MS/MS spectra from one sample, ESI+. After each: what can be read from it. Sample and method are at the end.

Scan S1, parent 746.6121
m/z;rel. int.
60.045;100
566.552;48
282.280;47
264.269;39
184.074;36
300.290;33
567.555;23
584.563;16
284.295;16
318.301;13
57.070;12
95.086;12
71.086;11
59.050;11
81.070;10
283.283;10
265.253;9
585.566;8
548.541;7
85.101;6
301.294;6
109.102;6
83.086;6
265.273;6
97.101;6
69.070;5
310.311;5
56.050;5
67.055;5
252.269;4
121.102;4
Precursor loses C6H12O6 to 566.552. Fragments with one fitting formula: 109.102 C8H13+, 97.101 C7H13+, 95.086 C7H11+, 85.101 C6H13+, 83.086 C6H11+, 81.070 C6H9+, 71.086 C5H11+, 69.070 C5H9+, 60.045 C2H6NO+, 59.050 C3H7O+, 57.070 C4H9+. Retention time: 413 s.

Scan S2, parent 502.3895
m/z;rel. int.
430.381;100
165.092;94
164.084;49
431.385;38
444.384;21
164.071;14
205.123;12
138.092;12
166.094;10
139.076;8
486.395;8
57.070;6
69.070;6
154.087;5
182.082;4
Best ion formula, uncertain: C31H52NO4+. Confidence 0.58. Retention time: 414 s.
Fragment ions: 444.384 C29H50NO2+ (loss of C2H2O2) | 430.381 C29H50O2+• | 205.123 C13H17O2+ | 182.082 C9H12NO3+ | 165.092 C10H13O2+ | 164.084 C10H12O2+• | 164.071 C9H10NO2+ | 154.087 C8H12NO2+ | 139.076 C8H11O2+ | 138.092 C8H12NO+ | 69.070 C5H9+ | 57.070 C4H9+

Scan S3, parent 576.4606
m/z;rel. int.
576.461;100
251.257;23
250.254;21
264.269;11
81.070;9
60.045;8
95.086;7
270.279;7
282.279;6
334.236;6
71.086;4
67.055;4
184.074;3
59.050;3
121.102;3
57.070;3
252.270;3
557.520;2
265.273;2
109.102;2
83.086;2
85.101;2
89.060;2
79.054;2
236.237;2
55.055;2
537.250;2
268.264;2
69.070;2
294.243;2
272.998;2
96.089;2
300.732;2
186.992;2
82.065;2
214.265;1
Ion formula C33H63NNaO5+; adduct and structure open. Another ion of the same compound would help confirm this. Confidence 0.98. Retention time: 416 s.
Fragment ions: 576.461 precursor | 334.236 C18H33NNaO3+ | 294.243 C18H32NO2+ | 282.279 C18H36NO+ | 270.279 C17H36NO+ | 268.264 C17H34NO+ | 264.269 C18H34N+ | 252.270 C17H34N+ | 250.254 C17H32N+ | 236.237 C16H30N+ | 121.102 C9H13+ | 109.102 C8H13+ | 95.086 C7H11+ | 85.101 C6H13+ | 83.086 C6H11+ | 82.065 C5H8N+ | 81.070 C6H9+ | 79.054 C6H7+ | 71.086 C5H11+ | 69.070 C5H9+ | 67.055 C5H7+ | 60.045 C2H6NO+ | 59.050 C3H7O+ | 57.070 C4H9+ | 55.055 C4H7+

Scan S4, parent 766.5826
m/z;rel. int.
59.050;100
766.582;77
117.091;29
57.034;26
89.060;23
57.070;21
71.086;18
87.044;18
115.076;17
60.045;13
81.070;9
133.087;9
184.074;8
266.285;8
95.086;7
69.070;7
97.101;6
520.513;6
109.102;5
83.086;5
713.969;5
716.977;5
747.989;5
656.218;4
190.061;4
Likely the lipid HexCer 36:1;O3 (C42H81NO9, [M+Na]+). Another ion of the same compound would help confirm this. Confidence 0.84. Retention time: 421 s.
Fragment ions: 766.582 precursor | 520.513 C34H66NO2+ | 266.285 C18H36N+ | 117.091 C6H13O2+ | 115.076 C6H11O2+ | 109.102 C8H13+ | 97.101 C7H13+ | 95.086 C7H11+ | 87.044 C4H7O2+ | 83.086 C6H11+ | 81.070 C6H9+ | 71.086 C5H11+ | 69.070 C5H9+ | 60.045 C2H6NO+ | 59.050 C3H7O+ | 57.070 C4H9+ | 57.034 C3H5O+

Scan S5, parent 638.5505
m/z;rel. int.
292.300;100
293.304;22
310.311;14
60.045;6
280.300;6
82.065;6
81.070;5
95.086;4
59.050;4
Fragments with one fitting formula: 82.065 C5H8N+, 60.045 C2H6NO+. Candidate ion formulas, none certain: C42H72NO3+ (score 0.44, explains 87%). Retention time: 423 s.

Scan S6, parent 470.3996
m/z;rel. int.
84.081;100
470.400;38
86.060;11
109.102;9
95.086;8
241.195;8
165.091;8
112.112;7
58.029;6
Best ion formula, uncertain: C31H52NO2+. Confidence 0.69. Retention time: 424 s.
Fragment ions: 470.400 precursor | 241.195 C18H25+ | 165.091 C10H13O2+ | 112.112 C7H14N+ | 109.102 C8H13+ | 95.086 C7H11+ | 86.060 C4H8NO+ | 84.081 C5H10N+ | 58.029 C2H4NO+
Candidates for C31H51NO2 [M+H]+, with the chance of each: CC(=O)OC1CCC2(C)C(CC=C3C2CCC2(C)C3CCC2C(C)CC2NCCC2C(C)C)C1 (in silico) 0.10 | CCC(C(C)C)C1NC1C(C)C1CCC2C3CC=C4CC(OC(C)=O)CCC4(C)C3CCC12C 0.08 | other 0.82

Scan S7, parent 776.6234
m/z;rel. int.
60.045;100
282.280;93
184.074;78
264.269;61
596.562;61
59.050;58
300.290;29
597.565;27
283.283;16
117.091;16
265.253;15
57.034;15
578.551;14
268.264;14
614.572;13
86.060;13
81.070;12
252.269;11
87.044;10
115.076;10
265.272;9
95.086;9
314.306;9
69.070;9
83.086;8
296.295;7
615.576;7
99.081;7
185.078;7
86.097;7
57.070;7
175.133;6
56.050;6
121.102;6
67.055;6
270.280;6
Precursor loses C6H10O5 to 614.572, C6H12O6 to 596.562. Fragments with one fitting formula: 121.102 C9H13+, 117.091 C6H13O2+, 115.076 C6H11O2+, 99.081 C6H11O+, 95.086 C7H11+, 87.044 C4H7O2+, 86.097 C5H12N+, 86.060 C4H8NO+, 83.086 C6H11+, 81.070 C6H9+, 69.070 C5H9+, 67.055 C5H7+, 60.045 C2H6NO+, 59.050 C3H7O+, 57.070 C4H9+, 57.034 C3H5O+, 56.050 C3H6N+. Retention time: 425 s.

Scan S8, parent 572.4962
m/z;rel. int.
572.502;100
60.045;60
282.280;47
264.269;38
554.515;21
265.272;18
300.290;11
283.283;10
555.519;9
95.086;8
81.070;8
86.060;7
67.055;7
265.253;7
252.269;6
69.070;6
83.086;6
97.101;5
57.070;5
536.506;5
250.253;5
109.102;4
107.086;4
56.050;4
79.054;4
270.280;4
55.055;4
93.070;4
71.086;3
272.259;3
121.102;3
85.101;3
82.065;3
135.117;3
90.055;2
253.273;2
Fragments with one fitting formula: 121.102 C9H13+, 109.102 C8H13+, 107.086 C8H11+, 97.101 C7H13+, 95.086 C7H11+, 93.070 C7H9+, 86.060 C4H8NO+, 83.086 C6H11+, 81.070 C6H9+, 79.054 C6H7+, 71.086 C5H11+, 69.070 C5H9+, 67.055 C5H7+, 60.045 C2H6NO+, 57.070 C4H9+, 56.050 C3H6N+, 55.055 C4H7+. Retention time: 430 s.

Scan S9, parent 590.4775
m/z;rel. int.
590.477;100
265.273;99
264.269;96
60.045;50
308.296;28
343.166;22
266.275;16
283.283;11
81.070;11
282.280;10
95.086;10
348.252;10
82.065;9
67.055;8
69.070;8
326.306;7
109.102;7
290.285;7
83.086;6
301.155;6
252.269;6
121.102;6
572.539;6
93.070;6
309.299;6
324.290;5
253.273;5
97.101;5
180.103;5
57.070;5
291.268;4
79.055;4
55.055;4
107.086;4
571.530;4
Ion formula C34H65NNaO5+; adduct and structure open. Class: Carboxylic acids and derivatives. Another ion of the same compound would help confirm this. Confidence 0.92. Retention time: 434 s.
Fragment ions: 590.477 precursor | 348.252 C19H35NNaO3+ | 326.306 C20H40NO2+ | 324.290 C20H38NO2+ | 308.296 C20H38NO+ | 291.268 C20H35O+ | 290.285 C20H36N+ | 282.280 C18H36NO+ | 264.269 C18H34N+ | 252.269 C17H34N+ | 180.103 C10H14NO2+ | 121.102 C9H13+ | 109.102 C8H13+ | 107.086 C8H11+ | 97.101 C7H13+ | 95.086 C7H11+ | 93.070 C7H9+ | 83.086 C6H11+ | 82.065 C5H8N+ | 81.070 C6H9+ | 79.055 C6H7+ | 69.070 C5H9+ | 67.055 C5H7+ | 60.045 C2H6NO+ | 57.070 C4H9+ | 55.055 C4H7+

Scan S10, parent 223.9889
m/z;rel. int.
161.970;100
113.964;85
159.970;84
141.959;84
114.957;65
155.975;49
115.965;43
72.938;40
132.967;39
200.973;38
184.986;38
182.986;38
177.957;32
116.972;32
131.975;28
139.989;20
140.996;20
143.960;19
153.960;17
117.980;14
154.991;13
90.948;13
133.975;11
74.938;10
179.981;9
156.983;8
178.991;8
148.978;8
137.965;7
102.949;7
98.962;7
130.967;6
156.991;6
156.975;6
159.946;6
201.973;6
Reads as inorganic or metal-containing ion. Confidence 0.80. Retention time: 434 s.

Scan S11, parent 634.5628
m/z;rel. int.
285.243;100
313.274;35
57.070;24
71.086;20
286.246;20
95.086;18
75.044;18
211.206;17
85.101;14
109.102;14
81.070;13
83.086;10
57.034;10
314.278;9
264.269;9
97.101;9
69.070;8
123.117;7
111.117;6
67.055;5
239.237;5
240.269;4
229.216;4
Candidate ion formulas, none certain: C36H76NO7+ (score 0.57, explains 91%). If right, neutral C36H72O7, [M+NH4]+. Assuming C36H76NO7+: peaks explained: 313.274 C19H37O3+, 285.243 C17H33O3+, 264.269 C18H34N+, 240.269 C16H34N+, 239.237 C16H31O+, 229.216 C14H29O2+, 211.206 C14H27O+, 123.117 C9H15+, 111.117 C8H15+, 109.102 C8H13+, 97.101 C7H13+, 95.086 C7H11+, 85.101 C6H13+, 83.086 C6H11+, 81.070 C6H9+, 75.044 C3H7O2+, 71.086 C5H11+, 69.070 C5H9+, 67.055 C5H7+, 57.070 C4H9+, 57.034 C3H5O+. Retention time: 435 s.

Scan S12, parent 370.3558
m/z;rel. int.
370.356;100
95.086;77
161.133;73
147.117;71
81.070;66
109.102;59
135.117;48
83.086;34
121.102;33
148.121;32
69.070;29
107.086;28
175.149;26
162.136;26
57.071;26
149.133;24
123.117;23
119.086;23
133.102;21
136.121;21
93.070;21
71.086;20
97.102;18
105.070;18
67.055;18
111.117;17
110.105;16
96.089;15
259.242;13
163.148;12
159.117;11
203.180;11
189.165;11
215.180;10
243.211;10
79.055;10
Ion formula C27H45+; adduct and structure open. What was isolated is the M+1 isotope of that ion. Confidence 0.98. Retention time: 444 s.

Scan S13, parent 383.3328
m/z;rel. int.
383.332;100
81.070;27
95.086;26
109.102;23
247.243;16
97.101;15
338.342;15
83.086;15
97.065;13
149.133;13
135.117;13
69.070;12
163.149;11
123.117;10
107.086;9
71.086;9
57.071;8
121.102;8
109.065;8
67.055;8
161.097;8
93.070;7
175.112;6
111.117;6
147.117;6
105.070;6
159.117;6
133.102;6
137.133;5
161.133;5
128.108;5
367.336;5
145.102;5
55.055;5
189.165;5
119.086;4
Best ion formula, uncertain: C27H43O+. Confidence 0.89. Retention time: 445 s.
Fragment ions: 383.332 precursor | 247.243 C18H31+ | 189.165 C14H21+ | 175.112 C12H15O+ | 163.149 C12H19+ | 161.133 C12H17+ | 161.097 C11H13O+ | 159.117 C12H15+ | 149.133 C11H17+ | 147.117 C11H15+ | 145.102 C11H13+ | 137.133 C10H17+ | 135.117 C10H15+ | 133.102 C10H13+ | 123.117 C9H15+ | 121.102 C9H13+ | 119.086 C9H11+ | 111.117 C8H15+ | 109.102 C8H13+ | 109.065 C7H9O+ | 107.086 C8H11+ | 105.070 C8H9+ | 97.101 C7H13+ | 97.065 C6H9O+ | 95.086 C7H11+ | 93.070 C7H9+ | 83.086 C6H11+ | 81.070 C6H9+ | 71.086 C5H11+ | 69.070 C5H9+ | 67.055 C5H7+ | 57.071 C4H9+ | 55.055 C4H7+

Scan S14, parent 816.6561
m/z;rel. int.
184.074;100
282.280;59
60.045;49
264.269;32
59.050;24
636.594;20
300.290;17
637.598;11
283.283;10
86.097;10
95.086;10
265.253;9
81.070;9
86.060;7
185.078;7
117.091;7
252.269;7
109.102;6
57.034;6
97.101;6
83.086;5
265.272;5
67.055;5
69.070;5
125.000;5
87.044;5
Precursor loses C6H12O6 to 636.594. Fragments with one fitting formula: 117.091 C6H13O2+, 109.102 C8H13+, 97.101 C7H13+, 95.086 C7H11+, 86.097 C5H12N+, 86.060 C4H8NO+, 83.086 C6H11+, 81.070 C6H9+, 60.045 C2H6NO+, 59.050 C3H7O+, 57.034 C3H5O+. Retention time: 445 s.

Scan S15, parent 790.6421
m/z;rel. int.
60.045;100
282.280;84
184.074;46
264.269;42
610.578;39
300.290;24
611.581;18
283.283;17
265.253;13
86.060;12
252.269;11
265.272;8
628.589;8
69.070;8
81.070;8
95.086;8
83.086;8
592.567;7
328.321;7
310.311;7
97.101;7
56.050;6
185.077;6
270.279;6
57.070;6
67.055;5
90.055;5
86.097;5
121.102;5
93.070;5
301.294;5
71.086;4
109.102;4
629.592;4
Precursor loses C6H12O6 to 610.578. Fragments with one fitting formula: 97.101 C7H13+, 95.086 C7H11+, 90.055 C3H8NO2+, 86.097 C5H12N+, 86.060 C4H8NO+, 83.086 C6H11+, 81.070 C6H9+, 69.070 C5H9+, 67.055 C5H7+, 60.045 C2H6NO+, 57.070 C4H9+, 56.050 C3H6N+. Retention time: 448 s.

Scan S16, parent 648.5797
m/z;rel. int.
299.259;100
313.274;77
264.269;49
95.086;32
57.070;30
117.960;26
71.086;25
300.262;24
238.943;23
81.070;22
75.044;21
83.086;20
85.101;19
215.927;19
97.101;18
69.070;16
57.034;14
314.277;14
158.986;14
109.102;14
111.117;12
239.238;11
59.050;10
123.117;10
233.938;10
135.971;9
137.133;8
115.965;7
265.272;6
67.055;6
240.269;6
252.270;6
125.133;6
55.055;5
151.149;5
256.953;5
Fragments with one fitting formula: 151.149 C11H19+, 137.133 C10H17+, 125.133 C9H17+, 123.117 C9H15+, 111.117 C8H15+, 109.102 C8H13+, 97.101 C7H13+, 95.086 C7H11+, 85.101 C6H13+, 83.086 C6H11+, 81.070 C6H9+, 75.044 C3H7O2+, 71.086 C5H11+, 69.070 C5H9+, 67.055 C5H7+, 59.050 C3H7O+, 57.070 C4H9+, 57.034 C3H5O+, 55.055 C4H7+. Candidate ion formulas, none certain: C37H78NO7+ (score 0.15, explains 74%). Retention time: 448 s.

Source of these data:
Species: Mus musculus
Acquired on: Q-Exactive
Sample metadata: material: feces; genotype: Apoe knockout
Study: ApoEKO IHC mousegut
